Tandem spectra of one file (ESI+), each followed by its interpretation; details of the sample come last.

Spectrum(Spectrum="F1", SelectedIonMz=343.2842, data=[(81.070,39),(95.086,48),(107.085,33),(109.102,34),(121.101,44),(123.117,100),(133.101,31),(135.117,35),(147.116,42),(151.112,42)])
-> Ion C20H39O4+, likely [M+H]+ of C20H38O4; structure open. Confidence 0.82. Retention time: 4.5 min.
Peak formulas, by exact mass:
- m/z 81.070 C6H9+
- m/z 95.086 C7H11+
- m/z 107.085 C8H11+
- m/z 109.102 C8H13+
- m/z 121.101 C9H13+
- m/z 123.117 C9H15+
- m/z 133.101 C10H13+
- m/z 135.117 C10H15+
- m/z 147.116 C11H15+
- m/z 151.112 C10H15O+

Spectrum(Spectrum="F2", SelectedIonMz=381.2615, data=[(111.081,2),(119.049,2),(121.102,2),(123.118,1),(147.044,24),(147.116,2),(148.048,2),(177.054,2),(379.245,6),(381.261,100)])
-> Low-mass fragments fit 111.081 C7H11O+. Retention time: 4.4 min.

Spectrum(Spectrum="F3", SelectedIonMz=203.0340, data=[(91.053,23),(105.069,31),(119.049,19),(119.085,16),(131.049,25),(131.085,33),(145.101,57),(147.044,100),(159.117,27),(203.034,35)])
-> Ion C11H7O4+, likely [M+H]+ of C11H6O4; structure open. Some main peaks are unassigned, so the spectrum may be mixed. Retention time: 4.5 min.

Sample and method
Source given for the study: food metagenome
Acquired on: maXis
Method: dilution 1x
Extract: ethanol
Title: GFOP - Food - Plate16 fruit/veg
